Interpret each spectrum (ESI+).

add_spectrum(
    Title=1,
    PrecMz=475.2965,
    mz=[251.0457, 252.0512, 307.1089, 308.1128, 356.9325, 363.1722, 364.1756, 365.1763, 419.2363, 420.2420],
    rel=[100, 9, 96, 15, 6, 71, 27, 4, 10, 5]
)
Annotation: C28H44O4P+; most likely C28H43O4P as [M+H]+. No structure assigned. Class: Organic phosphoric acids and derivatives. tR 10.4 min.
Assigned peaks: 251.0457 = C12H12O4P+; 307.1089 = C16H20O4P+; 363.1722 = C20H28O4P+
Structure candidates for C28H43O4P [M+H]+, most likely first: bis(2,4-ditert-butylphenyl) hydrogen phosphate, CC(C)(C)c1ccc(OP(=O)(O)Oc2ccc(C(C)(C)C)cc2C(C)(C)C)c(C(C)(C)C)c1 0.30; bis(2,6-ditert-butylphenyl) hydrogen phosphate, CC(C)(C)c1cccc(C(C)(C)C)c1OP(=O)(O)Oc1c(C(C)(C)C)cccc1C(C)(C)C 0.07; CC(C)(C)CC(C)(C)c1ccc(OP(=O)(O)Oc2ccc(C(C)(C)CC(C)(C)C)cc2)cc1 0.04; bis(3,5-ditert-butylphenyl) hydrogen phosphate, CC(C)(C)c1cc(OP(=O)(O)Oc2cc(C(C)(C)C)cc(C(C)(C)C)c2)cc(C(C)(C)C)c1 0.03; none of these 0.56

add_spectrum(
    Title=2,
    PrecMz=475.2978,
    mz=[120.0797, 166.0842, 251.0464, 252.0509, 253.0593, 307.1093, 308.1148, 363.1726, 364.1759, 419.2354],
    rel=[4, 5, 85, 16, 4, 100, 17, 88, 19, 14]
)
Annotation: C28H44O4P+; most likely C28H43O4P as [M+H]+. No structure assigned. Class: Organic phosphoric acids and derivatives. tR 10.4 min.
Assigned peaks: 251.0464 = C12H12O4P+; 307.1093 = C16H20O4P+; 363.1726 = C20H28O4P+; 419.2354 = C24H36O4P+
Structure candidates for C28H43O4P [M+H]+, most likely first: bis(2,4-ditert-butylphenyl) hydrogen phosphate, CC(C)(C)c1ccc(OP(=O)(O)Oc2ccc(C(C)(C)C)cc2C(C)(C)C)c(C(C)(C)C)c1 0.30; bis(2,6-ditert-butylphenyl) hydrogen phosphate, CC(C)(C)c1cccc(C(C)(C)C)c1OP(=O)(O)Oc1c(C(C)(C)C)cccc1C(C)(C)C 0.07; CC(C)(C)CC(C)(C)c1ccc(OP(=O)(O)Oc2ccc(C(C)(C)CC(C)(C)C)cc2)cc1 0.04; bis(3,5-ditert-butylphenyl) hydrogen phosphate, CC(C)(C)c1cc(OP(=O)(O)Oc2cc(C(C)(C)C)cc(C(C)(C)C)c2)cc(C(C)(C)C)c1 0.03; none of these 0.56

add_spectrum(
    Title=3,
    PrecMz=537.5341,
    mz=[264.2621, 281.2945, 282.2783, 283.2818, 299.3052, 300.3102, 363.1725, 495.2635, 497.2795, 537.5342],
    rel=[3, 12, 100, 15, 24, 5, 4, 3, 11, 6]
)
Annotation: Tentatively N-[2-(hexadecanoylamino)ethyl]hexadecanamide, CCCCCCCCCCCCCCCC(=O)NCCNC(=O)CCCCCCCCCCCCCCC or a related isomer (C34H68N2O2, [M+H]+). Class: Fatty Acyls. A better scan would help confirm this. tR 10.6 min.
Assigned peaks: 281.2945 = C18H37N2+; 282.2783 = C18H36NO+; 299.3052 = C18H39N2O+; 537.5342 = precursor
Structure candidates for C34H68N2O2 [M+H]+, most likely first: N-[2-(hexadecanoylamino)ethyl]hexadecanamide, CCCCCCCCCCCCCCCC(=O)NCCNC(=O)CCCCCCCCCCCCCCC 0.65; none of these 0.35

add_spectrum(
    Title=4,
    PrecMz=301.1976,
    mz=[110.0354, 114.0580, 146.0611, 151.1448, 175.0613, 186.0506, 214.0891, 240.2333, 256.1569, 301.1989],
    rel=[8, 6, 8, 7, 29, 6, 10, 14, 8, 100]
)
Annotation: No annotation. tR 10.6 min.

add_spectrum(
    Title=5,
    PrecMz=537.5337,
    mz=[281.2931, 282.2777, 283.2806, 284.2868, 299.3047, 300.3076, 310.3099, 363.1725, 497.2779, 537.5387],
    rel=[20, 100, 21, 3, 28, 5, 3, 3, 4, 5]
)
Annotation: Tentatively N-[2-(hexadecanoylamino)ethyl]hexadecanamide, CCCCCCCCCCCCCCCC(=O)NCCNC(=O)CCCCCCCCCCCCCCC or a related isomer (C34H68N2O2, [M+H]+). Class: Fatty Acyls. tR 10.6 min.
Assigned peaks: 281.2931 = C18H37N2+; 282.2777 = C18H36NO+; 299.3047 = C18H39N2O+; 537.5387 = precursor
Structure candidates for C34H68N2O2 [M+H]+, most likely first: N-[2-(hexadecanoylamino)ethyl]hexadecanamide, CCCCCCCCCCCCCCCC(=O)NCCNC(=O)CCCCCCCCCCCCCCC 0.68; none of these 0.32

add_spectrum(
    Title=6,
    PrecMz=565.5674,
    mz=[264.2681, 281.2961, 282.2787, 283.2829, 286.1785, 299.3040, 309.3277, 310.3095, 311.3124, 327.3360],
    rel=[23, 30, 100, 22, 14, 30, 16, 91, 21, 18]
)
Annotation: Likely N-[2-(hexadecanoylamino)ethyl]octadecanamide, CCCCCCCCCCCCCCCCCC(=O)NCCNC(=O)CCCCCCCCCCCCCCC or a close isomer (C36H72N2O2, [M+H]+). tR 10.7 min.
Assigned peaks: 264.2681 = C18H34N+; 282.2787 = C18H36NO+; 299.3040 = C18H39N2O+; 310.3095 = C20H40NO+; 327.3360 = C20H43N2O+
Structure candidates for C36H72N2O2 [M+H]+, most likely first: N-[2-(hexadecanoylamino)ethyl]octadecanamide, CCCCCCCCCCCCCCCCCC(=O)NCCNC(=O)CCCCCCCCCCCCCCC 0.71; none of these 0.29

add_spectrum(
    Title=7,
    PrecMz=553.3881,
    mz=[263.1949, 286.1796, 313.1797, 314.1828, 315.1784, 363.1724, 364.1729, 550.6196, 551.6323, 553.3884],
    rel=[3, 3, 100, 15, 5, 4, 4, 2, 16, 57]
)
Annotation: Ion formula probably C30H58NaO5S+. tR 10.7 min.
Assigned peaks: 313.1797 = C15H30NaO3S+; 553.3884 = precursor
Structure candidates for C30H58O5S [M+Na]+, most likely first: Didodecyl 3,3'-sulphinylbispropionate, CCCCCCCCCCCCOC(=O)CC[S+]([O-])CCC(=O)OCCCCCCCCCCCC 0.37; none of these 0.63

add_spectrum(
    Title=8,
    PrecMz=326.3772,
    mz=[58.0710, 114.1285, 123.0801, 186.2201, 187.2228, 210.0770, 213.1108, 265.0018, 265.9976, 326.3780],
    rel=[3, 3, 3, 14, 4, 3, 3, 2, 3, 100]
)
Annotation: Tentatively Didecyl-dimethylammonium, CCCCCCCCCC[N+](C)(C)CCCCCCCCCC or a related isomer (C22H48N, [M]+). tR 10.7 min.

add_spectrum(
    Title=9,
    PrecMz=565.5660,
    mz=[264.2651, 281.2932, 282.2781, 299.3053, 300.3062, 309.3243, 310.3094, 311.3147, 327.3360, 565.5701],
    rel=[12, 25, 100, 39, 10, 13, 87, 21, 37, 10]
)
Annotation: Likely N-[2-(hexadecanoylamino)ethyl]octadecanamide, CCCCCCCCCCCCCCCCCC(=O)NCCNC(=O)CCCCCCCCCCCCCCC or a close isomer (C36H72N2O2, [M+H]+). tR 10.7 min.
Assigned peaks: 281.2932 = C18H37N2+; 282.2781 = C18H36NO+; 299.3053 = C18H39N2O+; 309.3243 = C20H41N2+; 310.3094 = C20H40NO+; 327.3360 = C20H43N2O+; 565.5701 = precursor
Structure candidates for C36H72N2O2 [M+H]+, most likely first: N-[2-(hexadecanoylamino)ethyl]octadecanamide, CCCCCCCCCCCCCCCCCC(=O)NCCNC(=O)CCCCCCCCCCCCCCC 0.71; none of these 0.29

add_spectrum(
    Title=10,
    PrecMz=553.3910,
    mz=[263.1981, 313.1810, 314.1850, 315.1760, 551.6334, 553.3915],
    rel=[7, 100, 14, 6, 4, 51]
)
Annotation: C30H58NaO5S+; most likely C30H58O5S as [M+Na]+. No structure assigned. tR 10.8 min.
Structure candidates for C30H58O5S [M+Na]+, most likely first: Didodecyl 3,3'-sulphinylbispropionate, CCCCCCCCCCCCOC(=O)CC[S+]([O-])CCC(=O)OCCCCCCCCCCCC 0.37; none of these 0.63

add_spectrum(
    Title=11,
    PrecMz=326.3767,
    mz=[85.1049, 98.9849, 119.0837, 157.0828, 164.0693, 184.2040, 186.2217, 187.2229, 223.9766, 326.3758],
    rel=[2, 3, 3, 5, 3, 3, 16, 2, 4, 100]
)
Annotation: Tentatively Didecyl-dimethylammonium, CCCCCCCCCC[N+](C)(C)CCCCCCCCCC or a related isomer (C22H48N, [M]+). tR 10.9 min.

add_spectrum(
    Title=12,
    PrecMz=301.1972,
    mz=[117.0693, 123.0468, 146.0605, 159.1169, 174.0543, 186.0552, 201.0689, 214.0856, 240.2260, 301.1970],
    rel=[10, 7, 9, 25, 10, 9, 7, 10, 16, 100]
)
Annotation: Fragments with one fitting formula: 159.1169 C12H15+, 117.0693 C9H9+. tR 10.9 min.

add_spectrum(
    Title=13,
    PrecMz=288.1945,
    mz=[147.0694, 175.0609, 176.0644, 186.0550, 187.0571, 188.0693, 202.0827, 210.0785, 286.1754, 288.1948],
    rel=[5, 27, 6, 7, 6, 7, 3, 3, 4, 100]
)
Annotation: Ion formula probably C18H26NO2+. A better scan would help confirm this. tR 10.9 min.

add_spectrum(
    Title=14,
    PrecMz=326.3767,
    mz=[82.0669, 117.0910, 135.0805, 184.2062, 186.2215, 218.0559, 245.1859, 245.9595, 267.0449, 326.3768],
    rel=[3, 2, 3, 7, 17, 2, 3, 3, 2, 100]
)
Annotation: Tentatively Didecyl-dimethylammonium, CCCCCCCCCC[N+](C)(C)CCCCCCCCCC or a related isomer (C22H48N, [M]+). tR 11.0 min.

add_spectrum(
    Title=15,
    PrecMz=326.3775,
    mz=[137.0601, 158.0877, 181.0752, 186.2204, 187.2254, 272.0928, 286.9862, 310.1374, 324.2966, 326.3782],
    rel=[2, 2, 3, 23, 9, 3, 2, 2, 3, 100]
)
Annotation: Ion formula C22H48N+; adduct and structure open. A better scan would help confirm this. tR 11.1 min.

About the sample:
Species: Pseudomonas aeruginosa
Instrument: impact
Study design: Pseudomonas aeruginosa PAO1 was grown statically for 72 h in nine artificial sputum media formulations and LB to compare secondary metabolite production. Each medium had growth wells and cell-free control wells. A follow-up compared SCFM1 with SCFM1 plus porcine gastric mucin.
Sample: time: 72 h; medium: SCFM3 artificial sputum medium; setting: static 24-well plate, 37 C; porcine gastric mucin % w/v: 0.5; strain: PAO1
Data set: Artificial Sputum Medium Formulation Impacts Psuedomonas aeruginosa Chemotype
